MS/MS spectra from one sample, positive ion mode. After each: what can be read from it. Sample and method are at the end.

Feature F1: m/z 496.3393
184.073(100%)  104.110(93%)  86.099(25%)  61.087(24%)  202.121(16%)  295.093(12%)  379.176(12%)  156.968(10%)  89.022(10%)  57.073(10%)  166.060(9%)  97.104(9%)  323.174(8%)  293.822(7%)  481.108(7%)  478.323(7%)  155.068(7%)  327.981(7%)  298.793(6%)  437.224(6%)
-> Ion formula C24H51NO7P+; adduct and structure open. This scan alone may not settle the call. Much of the strong signal is not assigned to this ion. Elutes at 2.4 min.

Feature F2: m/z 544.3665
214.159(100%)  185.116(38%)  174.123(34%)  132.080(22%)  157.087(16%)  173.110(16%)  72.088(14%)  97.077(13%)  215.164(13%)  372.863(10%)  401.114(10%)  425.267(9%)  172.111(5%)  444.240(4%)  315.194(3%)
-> Small ions: 174.123 C7H16N3O2+, 157.087 C8H13O3+. Elutes at 2.4 min.

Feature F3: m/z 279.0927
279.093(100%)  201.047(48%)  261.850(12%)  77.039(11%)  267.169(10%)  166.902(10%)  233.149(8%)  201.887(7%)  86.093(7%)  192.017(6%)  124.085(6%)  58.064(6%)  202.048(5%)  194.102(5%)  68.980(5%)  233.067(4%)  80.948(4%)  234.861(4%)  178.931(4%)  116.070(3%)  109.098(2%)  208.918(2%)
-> Likely Triphenylphosphine oxide, O=P(c1ccccc1)(c1ccccc1)c1ccccc1 (C18H15OP, [M+H]+). Elutes at 2.4 min.

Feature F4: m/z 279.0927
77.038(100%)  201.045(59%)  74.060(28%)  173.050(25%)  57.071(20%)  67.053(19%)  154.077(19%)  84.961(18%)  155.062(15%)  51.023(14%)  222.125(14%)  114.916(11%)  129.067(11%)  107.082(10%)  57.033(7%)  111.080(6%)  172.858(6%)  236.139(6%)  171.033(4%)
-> Ion formula C18H16OP+; adduct and structure open. Elutes at 2.4 min.

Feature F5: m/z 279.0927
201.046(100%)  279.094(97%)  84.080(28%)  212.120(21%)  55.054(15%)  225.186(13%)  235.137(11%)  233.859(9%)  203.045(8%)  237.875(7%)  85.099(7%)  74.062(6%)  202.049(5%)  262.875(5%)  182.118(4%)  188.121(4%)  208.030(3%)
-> Candidate ion formulas, none certain: C10H20N2O3PS+ (score 0.12, explains 42%). Losses from the precursor: C6H6 to 201.046. Small ions: 84.080 C5H10N+, 55.054 C4H7+. Elutes at 2.4 min.

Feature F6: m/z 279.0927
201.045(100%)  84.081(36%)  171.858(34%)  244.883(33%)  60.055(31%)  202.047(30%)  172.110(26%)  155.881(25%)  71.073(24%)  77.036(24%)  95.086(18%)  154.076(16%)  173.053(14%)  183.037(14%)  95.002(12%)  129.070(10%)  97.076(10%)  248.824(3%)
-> Losses from the precursor: C6H6 to 201.045. Small ions: 97.076 C5H9N2+, 84.081 C5H10N+. Elutes at 2.4 min.

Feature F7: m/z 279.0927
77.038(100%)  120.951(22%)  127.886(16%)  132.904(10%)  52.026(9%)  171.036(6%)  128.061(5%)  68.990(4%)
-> Ion formula C18H16OP+; adduct and structure open. This scan alone may not settle the call. Elutes at 2.4 min.

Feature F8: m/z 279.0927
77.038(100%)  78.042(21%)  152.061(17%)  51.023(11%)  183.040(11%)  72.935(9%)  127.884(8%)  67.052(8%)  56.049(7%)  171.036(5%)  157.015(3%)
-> Ion formula C18H16OP+; adduct and structure open. This scan alone may not settle the call. Elutes at 2.4 min.

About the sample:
Species: Tunicata
Acquired on: 6545 Q-TOF LC/MS
Preparation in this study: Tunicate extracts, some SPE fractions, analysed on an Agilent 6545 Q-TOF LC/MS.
Method: Agilent 6545 Q-TOF LC/MS
Material: tunicate
Study: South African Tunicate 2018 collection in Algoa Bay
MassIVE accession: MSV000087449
